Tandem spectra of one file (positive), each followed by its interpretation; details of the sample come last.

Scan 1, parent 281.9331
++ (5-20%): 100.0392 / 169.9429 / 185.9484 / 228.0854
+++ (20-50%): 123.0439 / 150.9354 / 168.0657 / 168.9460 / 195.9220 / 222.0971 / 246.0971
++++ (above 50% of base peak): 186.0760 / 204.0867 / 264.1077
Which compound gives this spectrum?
No confident formula. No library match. Retention time: 2.2 min.

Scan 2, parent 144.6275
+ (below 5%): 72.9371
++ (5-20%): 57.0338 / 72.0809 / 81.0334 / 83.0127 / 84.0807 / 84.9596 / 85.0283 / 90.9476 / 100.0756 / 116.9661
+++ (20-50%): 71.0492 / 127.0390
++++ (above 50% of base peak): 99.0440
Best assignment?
No confident formula. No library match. Retention time: 2.4 min.

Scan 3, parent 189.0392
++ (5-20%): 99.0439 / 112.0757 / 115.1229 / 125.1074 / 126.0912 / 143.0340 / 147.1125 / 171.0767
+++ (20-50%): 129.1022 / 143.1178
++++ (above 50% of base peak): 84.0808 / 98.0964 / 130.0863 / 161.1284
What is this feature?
Low-mass fragments fit 143.0340 C6H7O4+, 99.0439 C5H7O2+. No confident formula. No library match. Retention time: 2.3 min.

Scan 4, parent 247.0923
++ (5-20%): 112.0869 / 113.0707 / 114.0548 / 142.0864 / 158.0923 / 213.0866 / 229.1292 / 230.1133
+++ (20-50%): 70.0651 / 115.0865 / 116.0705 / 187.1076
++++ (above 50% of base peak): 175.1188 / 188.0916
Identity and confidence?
C9H15N2O6+; most likely C9H14N2O6 as [M+H]+. No structure assigned. A better scan would help confirm this. Retention time: 2.7 min.
Peaks: 188.0916 C8H14NO4+ loss of CHNO2; 142.0864 C7H12NO2+; 116.0705 C5H10NO2+; 115.0865 C5H11N2O+; 114.0548 C5H8NO2+; 113.0707 C5H9N2O+; 70.0651 C4H8N+
Candidates for C9H14N2O6 [M+H]+, with the chance of each: succinylglutamine, NC(=O)CCC(NC(=O)CCC(=O)O)C(=O)O (39%); 2-[(4-amino-4-oxobutanoyl)amino]pentanedioic acid, NC(=O)CCC(=O)NC(CCC(=O)O)C(=O)O (7%); none of these (54%)

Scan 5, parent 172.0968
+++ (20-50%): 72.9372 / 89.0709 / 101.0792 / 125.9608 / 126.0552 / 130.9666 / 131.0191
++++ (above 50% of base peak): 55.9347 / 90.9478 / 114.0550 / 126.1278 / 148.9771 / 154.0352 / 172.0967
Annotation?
C8H14NO3+; most likely C8H13NO3 as [M+H]+. No structure assigned. Much of the strong signal is not assigned to this ion. Retention time: 2.7 min.

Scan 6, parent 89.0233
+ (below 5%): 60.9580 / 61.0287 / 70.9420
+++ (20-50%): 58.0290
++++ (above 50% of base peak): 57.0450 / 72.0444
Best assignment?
The ion is C3H5O3+. Much of the strong signal is not assigned to this ion. Retention time: 2.3 min.

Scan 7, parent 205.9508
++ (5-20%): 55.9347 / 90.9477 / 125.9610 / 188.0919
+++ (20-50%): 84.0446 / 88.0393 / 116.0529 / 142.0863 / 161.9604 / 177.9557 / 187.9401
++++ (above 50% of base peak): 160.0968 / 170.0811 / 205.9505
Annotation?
Losses from the precursor: H2O to 187.9401, CO to 177.9557, CO2 to 161.9604. No confident formula. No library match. Retention time: 2.3 min.

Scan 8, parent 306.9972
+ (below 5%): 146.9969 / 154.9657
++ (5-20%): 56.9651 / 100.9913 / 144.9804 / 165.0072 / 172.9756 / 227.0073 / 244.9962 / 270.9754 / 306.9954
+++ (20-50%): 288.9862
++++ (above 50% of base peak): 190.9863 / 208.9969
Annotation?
Probably not a sample metabolite as such: calcium adduct ion, CaC8H11O10+. Retention time: 2.3 min.

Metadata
Species: Homo sapiens
Run details: method: LC-MS/MS positive, data-dependent MS2 setting IE1; material: cord serum
Project: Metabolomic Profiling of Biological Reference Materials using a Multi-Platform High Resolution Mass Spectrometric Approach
Keywords: Metabolomics, Biofluid
